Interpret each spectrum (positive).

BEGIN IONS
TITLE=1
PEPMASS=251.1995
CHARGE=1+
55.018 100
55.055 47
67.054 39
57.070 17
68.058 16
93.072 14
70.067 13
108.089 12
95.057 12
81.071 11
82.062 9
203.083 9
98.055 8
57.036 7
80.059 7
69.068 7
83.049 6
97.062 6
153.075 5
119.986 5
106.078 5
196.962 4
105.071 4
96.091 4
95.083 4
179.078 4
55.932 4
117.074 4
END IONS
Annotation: Small ions: 81.071 C6H9+, 67.054 C5H7+, 57.070 C4H9+, 55.055 C4H7+, 55.018 C3H3O+. tR 190 s.

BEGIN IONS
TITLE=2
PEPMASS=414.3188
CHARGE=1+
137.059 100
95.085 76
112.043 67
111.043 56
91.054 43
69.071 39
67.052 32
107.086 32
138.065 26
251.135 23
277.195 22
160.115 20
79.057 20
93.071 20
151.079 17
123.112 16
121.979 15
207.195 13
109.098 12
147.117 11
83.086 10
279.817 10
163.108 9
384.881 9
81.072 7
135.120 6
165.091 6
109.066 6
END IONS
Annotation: Tentative composition C23H44NO5+. Confidence 0.73. tR 234 s.
Chance of each structure for C23H40O5 [M+NH4]+: Pimilprost, CCCCC(C)CC(O)C=CC1C(O)CC2CC(CCOCC(=O)OC)CC21 (0.12); other (0.88)
Peak formulas, by exact mass: 165.091 = C10H13O2+; 147.117 = C11H15+; 137.059 = C8H9O2+; 111.043 = C6H7O2+; 109.066 = C7H9O+; 107.086 = C8H11+; 95.085 = C7H11+; 93.071 = C7H9+; 91.054 = C7H7+; 83.086 = C6H11+; 69.071 = C5H9+

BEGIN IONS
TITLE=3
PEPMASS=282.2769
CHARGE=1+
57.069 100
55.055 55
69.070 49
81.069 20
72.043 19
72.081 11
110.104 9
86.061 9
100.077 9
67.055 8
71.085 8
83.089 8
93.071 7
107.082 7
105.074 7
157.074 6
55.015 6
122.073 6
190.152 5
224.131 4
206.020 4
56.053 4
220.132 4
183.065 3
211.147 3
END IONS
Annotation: Likely formula C18H35NO ([M+H]+, ion C18H36NO+). Confidence 0.89. tR 255 s.
Peak formulas, by exact mass: 100.077 = C5H10NO+; 93.071 = C7H9+; 86.061 = C4H8NO+; 81.069 = C6H9+; 72.081 = C4H10N+; 71.085 = C5H11+; 69.070 = C5H9+; 67.055 = C5H7+; 57.069 = C4H9+; 55.055 = C4H7+

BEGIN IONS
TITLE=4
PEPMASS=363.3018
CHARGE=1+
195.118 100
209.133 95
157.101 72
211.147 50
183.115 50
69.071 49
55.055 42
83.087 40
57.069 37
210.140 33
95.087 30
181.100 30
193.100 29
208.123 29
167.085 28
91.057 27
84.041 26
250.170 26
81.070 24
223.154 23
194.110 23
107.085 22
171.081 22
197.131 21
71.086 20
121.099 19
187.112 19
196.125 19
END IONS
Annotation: Small ions: 157.101 C12H13+, 107.085 C8H11+, 95.087 C7H11+, 83.087 C6H11+, 81.070 C6H9+, 71.086 C5H11+, 69.071 C5H9+, 57.069 C4H9+, 55.055 C4H7+. tR 258 s.

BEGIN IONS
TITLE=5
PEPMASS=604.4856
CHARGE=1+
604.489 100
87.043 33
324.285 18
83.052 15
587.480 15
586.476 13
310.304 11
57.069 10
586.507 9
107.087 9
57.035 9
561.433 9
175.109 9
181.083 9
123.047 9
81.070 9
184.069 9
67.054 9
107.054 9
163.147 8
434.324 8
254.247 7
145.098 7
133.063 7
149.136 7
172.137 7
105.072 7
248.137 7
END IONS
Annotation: Losses from the precursor: H2O to 586.476. Small ions: 107.087 C8H11+, 87.043 C4H7O2+, 81.070 C6H9+, 67.054 C5H7+, 57.069 C4H9+, 57.035 C3H5O+. tR 259 s.

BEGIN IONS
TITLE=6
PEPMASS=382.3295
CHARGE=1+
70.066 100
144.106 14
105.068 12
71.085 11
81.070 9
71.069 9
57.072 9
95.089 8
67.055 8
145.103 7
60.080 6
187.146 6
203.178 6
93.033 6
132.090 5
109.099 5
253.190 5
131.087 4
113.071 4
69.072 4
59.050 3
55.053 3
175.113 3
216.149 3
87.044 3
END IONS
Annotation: The ion is C23H44NO3+. Confidence 0.91. tR 267 s.
Chance of each structure for C23H45NO4 [M+H-H2O]+: 3-hydroxy-2-(icosanoylamino)propanoic acid, CCCCCCCCCCCCCCCCCCCC(=O)NC(CO)C(=O)O (in silico) (0.21); other (0.79)
Peak formulas, by exact mass: 203.178 = C15H23+; 93.033 = C6H5O+; 81.070 = C6H9+; 71.085 = C5H11+; 70.066 = C4H8N+; 67.055 = C5H7+; 60.080 = C3H10N+

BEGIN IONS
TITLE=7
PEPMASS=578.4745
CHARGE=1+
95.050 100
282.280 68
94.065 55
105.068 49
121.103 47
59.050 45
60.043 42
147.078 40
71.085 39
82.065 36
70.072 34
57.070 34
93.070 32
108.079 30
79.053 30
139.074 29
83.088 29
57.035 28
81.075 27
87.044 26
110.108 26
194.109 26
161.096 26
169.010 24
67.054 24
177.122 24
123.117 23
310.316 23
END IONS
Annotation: Small ions: 123.117 C9H15+, 93.070 C7H9+, 87.044 C4H7O2+, 82.065 C5H8N+, 71.085 C5H11+, 60.043 C2H6NO+, 59.050 C3H7O+, 57.070 C4H9+. tR 276 s.

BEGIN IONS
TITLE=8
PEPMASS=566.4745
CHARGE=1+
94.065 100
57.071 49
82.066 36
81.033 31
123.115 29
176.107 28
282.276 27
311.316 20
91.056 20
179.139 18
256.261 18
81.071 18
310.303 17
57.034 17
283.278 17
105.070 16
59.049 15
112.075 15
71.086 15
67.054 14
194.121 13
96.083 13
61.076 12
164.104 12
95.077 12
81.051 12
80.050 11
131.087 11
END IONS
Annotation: Small ions: 94.065 C6H8N+, 82.066 C5H8N+, 80.050 C5H6N+, 71.086 C5H11+, 67.054 C5H7+, 61.076 C2H9N2+, 59.049 C3H7O+, 57.071 C4H9+, 57.034 C3H5O+. tR 280 s.

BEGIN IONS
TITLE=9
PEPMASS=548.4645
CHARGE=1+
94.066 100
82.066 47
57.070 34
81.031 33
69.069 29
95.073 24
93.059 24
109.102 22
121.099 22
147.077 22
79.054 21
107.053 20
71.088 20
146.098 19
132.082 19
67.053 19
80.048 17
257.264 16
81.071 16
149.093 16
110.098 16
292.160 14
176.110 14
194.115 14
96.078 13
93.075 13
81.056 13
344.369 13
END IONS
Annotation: Small ions: 109.102 C8H13+, 94.066 C6H8N+, 82.066 C5H8N+, 81.071 C6H9+, 69.069 C5H9+, 57.070 C4H9+. tR 281 s.

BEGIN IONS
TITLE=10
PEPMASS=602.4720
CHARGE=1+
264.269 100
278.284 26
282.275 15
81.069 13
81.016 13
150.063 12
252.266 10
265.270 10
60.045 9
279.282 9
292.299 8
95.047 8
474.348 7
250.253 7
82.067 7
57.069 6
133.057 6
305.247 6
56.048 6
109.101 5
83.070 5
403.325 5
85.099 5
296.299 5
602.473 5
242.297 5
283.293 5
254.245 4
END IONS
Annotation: Small ions: 109.101 C8H13+, 60.045 C2H6NO+, 57.069 C4H9+, 56.048 C3H6N+. tR 287 s.

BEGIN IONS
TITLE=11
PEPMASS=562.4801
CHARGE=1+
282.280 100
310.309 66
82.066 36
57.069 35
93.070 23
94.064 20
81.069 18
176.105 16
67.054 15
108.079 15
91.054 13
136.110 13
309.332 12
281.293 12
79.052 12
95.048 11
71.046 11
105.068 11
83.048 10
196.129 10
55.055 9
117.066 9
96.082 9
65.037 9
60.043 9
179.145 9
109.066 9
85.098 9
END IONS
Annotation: Small ions: 109.066 C7H9O+, 96.082 C6H10N+, 91.054 C7H7+, 82.066 C5H8N+, 67.054 C5H7+, 60.043 C2H6NO+, 57.069 C4H9+, 55.055 C4H7+. tR 287 s.

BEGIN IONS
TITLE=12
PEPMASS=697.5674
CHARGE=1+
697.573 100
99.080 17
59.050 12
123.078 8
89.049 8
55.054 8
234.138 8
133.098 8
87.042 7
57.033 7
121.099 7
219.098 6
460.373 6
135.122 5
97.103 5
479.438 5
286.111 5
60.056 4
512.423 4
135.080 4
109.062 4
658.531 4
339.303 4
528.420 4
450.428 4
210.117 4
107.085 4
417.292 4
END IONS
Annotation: Small ions: 59.050 C3H7O+, 57.033 C3H5O+, 55.054 C4H7+. tR 305 s.

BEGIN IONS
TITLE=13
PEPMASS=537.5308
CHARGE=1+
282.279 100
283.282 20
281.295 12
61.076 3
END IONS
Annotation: Tentatively N-[2-(hexadecanoylamino)ethyl]hexadecanamide, CCCCCCCCCCCCCCCC(=O)NCCNC(=O)CCCCCCCCCCCCCCC or a related isomer (C34H68N2O2, [M+H]+). Confidence 0.50. tR 315 s.
Chance of each structure for C34H68N2O2 [M+H]+: N-[2-(hexadecanoylamino)ethyl]hexadecanamide, CCCCCCCCCCCCCCCC(=O)NCCNC(=O)CCCCCCCCCCCCCCC (0.50); other (0.50)
Peak formulas, by exact mass: 282.279 = C18H36NO+; 281.295 = C18H37N2+

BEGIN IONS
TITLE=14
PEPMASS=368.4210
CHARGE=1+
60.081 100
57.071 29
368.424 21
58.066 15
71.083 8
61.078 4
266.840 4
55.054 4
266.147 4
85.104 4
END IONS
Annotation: Likely docosyl(trimethyl)azanium, CCCCCCCCCCCCCCCCCCCCCC[N+](C)(C)C or a close isomer (C25H54N, [M]+). Confidence 0.77. tR 354 s.
Chance of each structure for C25H54N [M]+: docosyl(trimethyl)azanium, CCCCCCCCCCCCCCCCCCCCCC[N+](C)(C)C (0.77); other (0.23)
Peak formulas, by exact mass: 368.424 = C25H54N+ precursor; 60.081 = C3H10N+; 58.066 = C3H8N+; 57.071 = C4H9+

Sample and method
Source given for the study: Marine sponges, algae and tunicates
Study design: The study prioritised one sponge extract containing a new alkaloid family.
Sample: material: marine sponge n-BuOH extract; extract: n-BuOH partition of EtOH extract; method: UPLC-QTOF MS/MS, Agilent 6545
Data set: Marine Specimens Lab
